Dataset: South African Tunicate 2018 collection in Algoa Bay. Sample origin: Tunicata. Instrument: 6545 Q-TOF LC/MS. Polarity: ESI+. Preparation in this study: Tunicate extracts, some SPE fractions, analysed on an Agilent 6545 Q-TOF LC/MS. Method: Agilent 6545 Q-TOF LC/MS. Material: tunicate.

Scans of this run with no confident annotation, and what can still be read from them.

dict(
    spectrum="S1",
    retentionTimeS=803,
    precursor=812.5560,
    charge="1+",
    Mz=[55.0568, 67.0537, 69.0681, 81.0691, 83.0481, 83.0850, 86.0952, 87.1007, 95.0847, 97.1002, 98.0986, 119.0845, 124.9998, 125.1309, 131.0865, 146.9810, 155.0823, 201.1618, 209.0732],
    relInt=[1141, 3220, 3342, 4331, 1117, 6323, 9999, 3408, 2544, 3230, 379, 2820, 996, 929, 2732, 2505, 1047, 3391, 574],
    ion=["", "C5H7+", "", "C6H9+", "C5H7O+", "C6H11+", "C5H12N+", "", "C7H11+", "C7H13+", "", "C9H11+", "", "", "", "C2H5NaO4P+", "", "", ""]
)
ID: Ion formula probably C46H80NNaO7P+. This scan alone may not settle the call.

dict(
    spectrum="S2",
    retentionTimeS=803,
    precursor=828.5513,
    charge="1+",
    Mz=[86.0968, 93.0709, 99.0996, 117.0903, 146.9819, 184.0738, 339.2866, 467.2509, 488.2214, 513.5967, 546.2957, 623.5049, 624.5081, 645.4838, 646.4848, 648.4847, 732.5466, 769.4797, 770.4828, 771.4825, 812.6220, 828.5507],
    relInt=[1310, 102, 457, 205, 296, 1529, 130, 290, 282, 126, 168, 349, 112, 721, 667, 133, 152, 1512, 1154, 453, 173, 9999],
    ion=["C5H12N+", "", "", "C6H13O2+", "C2H5NaO4P+", "", "", "C23H41NaO6P+", "", "", "", "", "", "", "", "", "C45H76NNaO3P+ (loss of CH4O5)", "", "C43H72NaO8P+•", "", "", "precursor"]
)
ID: Ion formula probably C46H80NNaO8P+. Class: Glycerophospholipids.

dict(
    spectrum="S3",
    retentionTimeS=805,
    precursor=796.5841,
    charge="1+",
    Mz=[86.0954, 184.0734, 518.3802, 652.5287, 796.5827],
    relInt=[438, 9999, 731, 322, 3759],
    ion=["C5H12N+", "", "C31H52NO5+", "", "precursor"]
)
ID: Ion formula probably C45H83NO8P+. Class: Glycerophospholipids.

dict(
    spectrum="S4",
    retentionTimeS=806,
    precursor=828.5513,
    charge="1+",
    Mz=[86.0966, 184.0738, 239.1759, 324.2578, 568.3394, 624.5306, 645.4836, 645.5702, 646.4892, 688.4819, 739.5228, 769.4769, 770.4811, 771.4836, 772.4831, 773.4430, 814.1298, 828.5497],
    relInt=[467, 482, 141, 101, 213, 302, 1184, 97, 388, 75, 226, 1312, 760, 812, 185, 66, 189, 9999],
    ion=["C5H12N+", "", "", "", "C30H51NO7P+", "", "", "", "", "C44H67NO3P+ (loss of C2H13NaO5)", "", "C43H71NaO8P+ (loss of C3H9N)", "C43H72NaO8P+•", "", "", "", "", "precursor"]
)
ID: Ion formula C46H80NNaO8P+; adduct and structure open. Class: Glycerophospholipids.

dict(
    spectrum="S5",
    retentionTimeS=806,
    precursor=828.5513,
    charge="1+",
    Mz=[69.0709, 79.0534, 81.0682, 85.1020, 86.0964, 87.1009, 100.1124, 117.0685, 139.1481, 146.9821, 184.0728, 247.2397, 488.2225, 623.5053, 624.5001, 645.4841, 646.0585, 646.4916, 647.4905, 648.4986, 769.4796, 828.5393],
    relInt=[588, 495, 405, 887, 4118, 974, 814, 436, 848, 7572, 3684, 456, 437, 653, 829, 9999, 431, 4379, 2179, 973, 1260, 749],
    ion=["", "C6H7+", "", "", "C5H12N+", "", "C6H14N+", "", "C10H19+", "C2H5NaO4P+", "", "", "", "", "", "", "", "", "", "", "C43H71NaO8P+ (loss of C3H9N)", "precursor"]
)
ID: Tentatively the lipid PC 38:6 (C46H80NO8P, [M+Na]+).

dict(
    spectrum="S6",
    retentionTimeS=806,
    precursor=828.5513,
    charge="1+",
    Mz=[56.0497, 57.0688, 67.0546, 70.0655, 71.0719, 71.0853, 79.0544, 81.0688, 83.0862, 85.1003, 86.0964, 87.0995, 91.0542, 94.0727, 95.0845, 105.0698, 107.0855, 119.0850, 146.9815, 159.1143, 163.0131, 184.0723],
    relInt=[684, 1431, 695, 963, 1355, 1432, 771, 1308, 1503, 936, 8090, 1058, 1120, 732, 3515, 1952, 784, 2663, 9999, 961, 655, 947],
    ion=["C3H6N+", "C4H9+", "C5H7+", "C4H8N+", "", "C5H11+", "C6H7+", "C6H9+", "C6H11+", "C6H13+", "C5H12N+", "", "C7H7+", "", "C7H11+", "C8H9+", "C8H11+", "C9H11+", "C2H5NaO4P+", "", "C3H9NaO4P+", ""]
)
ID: C46H80NNaO8P+; most likely C46H80NO8P as [M+Na]+. No structure assigned. Class: Glycerophospholipids.

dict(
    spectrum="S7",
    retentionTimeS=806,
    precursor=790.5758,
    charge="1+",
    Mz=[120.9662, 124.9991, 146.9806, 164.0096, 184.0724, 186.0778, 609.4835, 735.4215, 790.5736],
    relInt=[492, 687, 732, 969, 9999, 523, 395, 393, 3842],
    ion=["", "", "C2H5NaO4P+", "", "", "", "", "", "precursor"]
)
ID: Ion formula probably C44H82NNaO7P+. Class: Glycerophospholipids.

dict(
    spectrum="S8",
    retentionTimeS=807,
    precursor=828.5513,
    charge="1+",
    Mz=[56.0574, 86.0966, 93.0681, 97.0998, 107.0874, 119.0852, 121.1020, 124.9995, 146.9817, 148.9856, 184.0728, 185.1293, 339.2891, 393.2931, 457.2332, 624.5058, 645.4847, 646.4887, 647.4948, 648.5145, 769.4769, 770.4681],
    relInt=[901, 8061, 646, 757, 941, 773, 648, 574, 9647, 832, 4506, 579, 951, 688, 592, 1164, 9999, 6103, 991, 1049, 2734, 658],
    ion=["", "C5H12N+", "", "", "", "C9H11+", "", "", "C2H5NaO4P+", "", "", "", "C21H39O3+", "", "", "", "", "", "", "", "C43H71NaO8P+ (loss of C3H9N)", "C42H70NNaO8P+ (loss of C4H10)"]
)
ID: C46H80NNaO8P+; most likely C46H80NO8P as [M+Na]+. No structure assigned. Class: Glycerophospholipids.

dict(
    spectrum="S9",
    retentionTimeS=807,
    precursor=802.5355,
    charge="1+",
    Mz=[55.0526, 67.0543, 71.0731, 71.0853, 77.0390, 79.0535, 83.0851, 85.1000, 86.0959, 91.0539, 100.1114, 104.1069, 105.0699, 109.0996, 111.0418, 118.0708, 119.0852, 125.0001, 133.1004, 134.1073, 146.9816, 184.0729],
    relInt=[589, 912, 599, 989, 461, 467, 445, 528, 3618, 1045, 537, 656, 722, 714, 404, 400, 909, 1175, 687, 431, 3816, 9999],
    ion=["", "C5H7+", "", "C5H11+", "C6H5+", "C6H7+", "C6H11+", "C6H13+", "C5H12N+", "C7H7+", "C6H14N+", "C5H14NO+", "C8H9+", "", "C4H8NaO2+", "", "C9H11+", "", "C10H13+", "", "C2H5NaO4P+", ""]
)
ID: Ion formula probably C44H78NNaO8P+. Class: Glycerophospholipids.

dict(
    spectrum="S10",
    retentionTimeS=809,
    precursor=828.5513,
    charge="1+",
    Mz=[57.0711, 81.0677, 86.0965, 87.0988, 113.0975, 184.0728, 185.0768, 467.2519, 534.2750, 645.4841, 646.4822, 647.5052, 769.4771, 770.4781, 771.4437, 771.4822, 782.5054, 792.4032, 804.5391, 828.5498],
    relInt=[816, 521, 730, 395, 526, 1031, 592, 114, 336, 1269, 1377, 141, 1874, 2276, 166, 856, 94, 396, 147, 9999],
    ion=["", "", "C5H12N+", "", "", "", "C7H14NaO4+", "", "C29H43O7P+•", "", "", "", "C43H71NaO8P+ (loss of C3H9N)", "", "", "", "C44H74NNaO7P+ (loss of C2H6O)", "", "", "precursor"]
)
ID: Ion formula probably C46H80NNaO8P+. Class: Glycerophospholipids.

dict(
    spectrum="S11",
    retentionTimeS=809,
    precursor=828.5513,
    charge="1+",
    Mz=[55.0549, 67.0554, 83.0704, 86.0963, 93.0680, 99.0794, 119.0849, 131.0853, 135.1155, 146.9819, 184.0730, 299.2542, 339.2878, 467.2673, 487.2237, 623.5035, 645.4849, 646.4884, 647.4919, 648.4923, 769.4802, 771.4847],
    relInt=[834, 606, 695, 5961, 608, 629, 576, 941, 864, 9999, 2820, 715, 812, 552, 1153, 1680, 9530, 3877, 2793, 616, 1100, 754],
    ion=["C4H7+", "", "", "C5H12N+", "", "C6H11O+", "C9H11+", "C10H11+", "C10H15+", "C2H5NaO4P+", "", "", "C21H39O3+", "C27H41NaO3P+", "", "C41H67O4+", "", "", "", "", "", ""]
)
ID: Likely the lipid PC O-38:7;O (C46H80NO8P, [M+Na]+).

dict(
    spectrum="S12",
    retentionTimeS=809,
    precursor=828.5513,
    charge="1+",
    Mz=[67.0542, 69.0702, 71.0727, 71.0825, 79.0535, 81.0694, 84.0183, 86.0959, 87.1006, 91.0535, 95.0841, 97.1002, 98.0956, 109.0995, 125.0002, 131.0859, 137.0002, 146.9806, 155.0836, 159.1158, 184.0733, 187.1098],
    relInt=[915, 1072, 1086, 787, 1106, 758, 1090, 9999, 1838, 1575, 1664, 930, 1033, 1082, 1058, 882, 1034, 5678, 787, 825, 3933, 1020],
    ion=["C5H7+", "C5H9+", "", "", "C6H7+", "C6H9+", "", "C5H12N+", "", "C7H7+", "", "C7H13+", "C6H12N+", "", "", "C10H11+", "", "C2H5NaO4P+", "", "C12H15+", "", "C11H16NaO+"]
)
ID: C46H80NNaO8P+; most likely C46H80NO8P as [M+Na]+. No structure assigned. Class: Glycerophospholipids.

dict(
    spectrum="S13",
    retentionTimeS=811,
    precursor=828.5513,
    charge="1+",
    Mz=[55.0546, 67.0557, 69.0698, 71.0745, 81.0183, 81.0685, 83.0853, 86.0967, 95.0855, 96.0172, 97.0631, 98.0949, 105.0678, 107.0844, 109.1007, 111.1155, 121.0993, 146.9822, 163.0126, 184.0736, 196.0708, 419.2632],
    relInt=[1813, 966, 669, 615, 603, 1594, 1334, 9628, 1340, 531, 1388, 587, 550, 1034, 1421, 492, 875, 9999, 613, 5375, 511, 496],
    ion=["C4H7+", "", "C5H9+", "", "CH5O4+", "", "C6H11+", "C5H12N+", "C7H11+", "", "", "", "", "C8H11+", "C8H13+", "C8H15+", "", "C2H5NaO4P+", "C3H9NaO4P+", "", "", ""]
)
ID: Ion formula probably C46H80NNaO8P+.

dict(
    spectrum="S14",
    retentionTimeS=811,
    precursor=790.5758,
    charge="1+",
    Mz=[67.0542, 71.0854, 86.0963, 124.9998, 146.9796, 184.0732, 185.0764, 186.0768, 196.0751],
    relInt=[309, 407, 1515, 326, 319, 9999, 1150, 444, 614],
    ion=["", "C5H11+", "C5H12N+", "", "", "", "", "", "C13H10NO+"]
)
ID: Likely the lipid PC O-38:7 (C46H80NO7P, [M+H]+).

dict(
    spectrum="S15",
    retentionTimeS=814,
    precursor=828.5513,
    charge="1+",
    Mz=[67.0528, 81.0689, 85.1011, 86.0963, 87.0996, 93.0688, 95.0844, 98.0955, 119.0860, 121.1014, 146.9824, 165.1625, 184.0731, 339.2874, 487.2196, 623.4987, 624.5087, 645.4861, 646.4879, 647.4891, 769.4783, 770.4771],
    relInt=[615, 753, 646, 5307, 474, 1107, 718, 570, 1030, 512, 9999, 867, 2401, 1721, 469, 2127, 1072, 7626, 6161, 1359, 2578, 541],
    ion=["", "C6H9+", "C6H13+", "C5H12N+", "", "C7H9+", "C7H11+", "C6H12N+", "C9H11+", "C9H13+", "", "C12H21+", "", "", "C25H37NaO6P+", "", "", "", "", "", "C43H71NaO8P+ (loss of C3H9N)", ""]
)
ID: Ion formula probably C46H80NNaO8P+. Class: Glycerophospholipids.

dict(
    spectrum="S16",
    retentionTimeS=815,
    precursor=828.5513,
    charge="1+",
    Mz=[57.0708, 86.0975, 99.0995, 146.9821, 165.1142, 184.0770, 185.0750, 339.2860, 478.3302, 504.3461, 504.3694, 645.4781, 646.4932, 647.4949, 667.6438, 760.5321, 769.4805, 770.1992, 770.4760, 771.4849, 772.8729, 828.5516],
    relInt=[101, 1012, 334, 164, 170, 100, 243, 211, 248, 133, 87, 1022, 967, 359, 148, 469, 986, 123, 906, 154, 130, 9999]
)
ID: Ion formula probably C46H80NNaO8P+. This scan alone may not settle the call.

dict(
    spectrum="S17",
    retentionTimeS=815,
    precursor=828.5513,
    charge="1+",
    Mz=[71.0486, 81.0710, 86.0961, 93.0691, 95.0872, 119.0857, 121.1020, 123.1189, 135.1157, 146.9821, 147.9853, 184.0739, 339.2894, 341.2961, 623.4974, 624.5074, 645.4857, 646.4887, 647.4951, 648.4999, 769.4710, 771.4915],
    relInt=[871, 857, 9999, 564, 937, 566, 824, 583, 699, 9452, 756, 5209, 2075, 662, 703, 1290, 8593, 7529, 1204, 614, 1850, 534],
    ion=["C4H7O+", "", "C5H12N+", "C7H9+", "", "C9H11+", "", "", "C10H15+", "C2H5NaO4P+", "", "", "C21H39O3+", "", "", "", "", "", "", "", "C43H71NaO8P+ (loss of C3H9N)", "C43H73NaO8P+ (loss of C3H7N)"]
)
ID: Ion formula probably C46H80NNaO8P+. Class: Glycerophospholipids.

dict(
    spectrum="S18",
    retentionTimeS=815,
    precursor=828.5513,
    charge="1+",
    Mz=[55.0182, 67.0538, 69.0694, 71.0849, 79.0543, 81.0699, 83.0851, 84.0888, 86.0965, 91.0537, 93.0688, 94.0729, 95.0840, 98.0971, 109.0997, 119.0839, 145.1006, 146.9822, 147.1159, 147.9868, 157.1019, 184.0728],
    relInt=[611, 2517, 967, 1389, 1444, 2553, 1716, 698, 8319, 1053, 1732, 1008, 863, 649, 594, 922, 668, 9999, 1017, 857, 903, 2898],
    ion=["C3H3O+", "C5H7+", "C5H9+", "C5H11+", "C6H7+", "C6H9+", "C6H11+", "", "C5H12N+", "C7H7+", "C7H9+", "", "", "", "", "", "C11H13+", "C2H5NaO4P+", "C11H15+", "", "", ""]
)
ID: Tentatively the lipid PC 38:6 (C46H80NO8P, [M+Na]+).

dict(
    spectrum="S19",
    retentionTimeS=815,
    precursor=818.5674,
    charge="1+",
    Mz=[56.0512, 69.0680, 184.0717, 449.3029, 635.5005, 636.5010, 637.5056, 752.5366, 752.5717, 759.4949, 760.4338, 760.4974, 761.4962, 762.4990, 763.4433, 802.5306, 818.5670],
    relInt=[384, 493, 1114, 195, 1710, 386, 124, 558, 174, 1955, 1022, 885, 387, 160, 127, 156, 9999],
    ion=["", "", "", "", "", "", "", "", "", "C42H73NaO8P+ (loss of C3H9N)", "", "", "C41H73NNaO8P+•", "", "", "C44H78NNaO8P+ (loss of CH4)", "precursor"]
)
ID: C45H82NNaO8P+; most likely C45H82NO8P as [M+Na]+. No structure assigned.

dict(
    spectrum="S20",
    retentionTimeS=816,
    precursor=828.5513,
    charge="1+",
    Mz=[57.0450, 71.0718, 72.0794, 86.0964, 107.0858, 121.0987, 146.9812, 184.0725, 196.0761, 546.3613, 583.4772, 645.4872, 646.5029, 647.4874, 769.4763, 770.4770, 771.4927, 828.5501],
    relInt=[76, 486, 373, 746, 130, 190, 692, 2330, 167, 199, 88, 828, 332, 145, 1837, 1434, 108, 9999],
    ion=["", "", "", "C5H12N+", "C8H11+", "", "C2H5NaO4P+", "", "C13H10NO+", "", "", "C43H65O4+ (loss of C3H15NNaO4P)", "", "", "C43H71NaO8P+ (loss of C3H9N)", "", "C43H73NaO8P+ (loss of C3H7N)", "precursor"]
)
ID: Ion formula probably C46H80NNaO8P+. Class: Glycerophospholipids.

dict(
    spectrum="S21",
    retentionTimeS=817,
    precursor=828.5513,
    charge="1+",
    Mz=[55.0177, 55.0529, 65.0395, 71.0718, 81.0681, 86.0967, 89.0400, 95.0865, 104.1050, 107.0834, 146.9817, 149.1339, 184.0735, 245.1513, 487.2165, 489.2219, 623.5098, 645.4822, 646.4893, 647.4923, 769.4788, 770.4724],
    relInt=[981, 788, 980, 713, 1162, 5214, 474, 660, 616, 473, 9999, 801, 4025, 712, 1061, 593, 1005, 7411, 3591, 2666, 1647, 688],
    ion=["C3H3O+", "", "", "", "", "C5H12N+", "", "", "", "", "C2H5NaO4P+", "", "", "C14H22NaO2+", "", "", "", "", "C37H70NNaO4P+ (loss of C9H10O4)", "", "C43H71NaO8P+ (loss of C3H9N)", "C42H70NNaO8P+ (loss of C4H10)"]
)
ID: C46H80NNaO8P+; most likely C46H80NO8P as [M+Na]+. No structure assigned. Class: Glycerophospholipids.

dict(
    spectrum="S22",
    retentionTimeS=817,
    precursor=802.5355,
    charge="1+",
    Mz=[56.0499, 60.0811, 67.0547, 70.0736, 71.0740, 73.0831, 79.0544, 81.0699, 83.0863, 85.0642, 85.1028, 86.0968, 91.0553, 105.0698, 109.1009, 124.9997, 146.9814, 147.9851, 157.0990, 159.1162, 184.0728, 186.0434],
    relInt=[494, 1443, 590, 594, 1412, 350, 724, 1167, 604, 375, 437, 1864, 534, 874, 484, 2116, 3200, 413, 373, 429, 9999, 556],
    ion=["C3H6N+", "C3H10N+", "C5H7+", "", "", "", "C6H7+", "C6H9+", "", "", "", "C5H12N+", "", "C8H9+", "C8H13+", "", "C2H5NaO4P+", "", "", "C12H15+", "", ""]
)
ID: Ion formula probably C44H78NNaO8P+. Class: Glycerophospholipids.
